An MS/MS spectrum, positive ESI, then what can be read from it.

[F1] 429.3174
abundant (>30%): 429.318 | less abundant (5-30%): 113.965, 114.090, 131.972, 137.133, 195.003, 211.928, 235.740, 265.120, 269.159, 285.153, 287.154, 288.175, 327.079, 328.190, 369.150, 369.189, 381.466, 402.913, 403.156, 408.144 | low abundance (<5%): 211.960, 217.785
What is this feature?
Ion formula probably C22H46NaO6+. This ion alone may not settle the call. RT 6.0 min.

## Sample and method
Species named by the depositors: Homo sapiens
MS platform: maXis
Study design: Personal beauty products brought in by volunteers were analysed by LC-MS/MS to catalogue ingredients that later appear on skin. The products were sampled before the study (T0) and when volunteers returned to their normal routine (weeks 7-9). Each run is one product from one volunteer.
Sample metadata: method: UPLC-Q-TOF maXis positive mode; material: personal beauty product
Study: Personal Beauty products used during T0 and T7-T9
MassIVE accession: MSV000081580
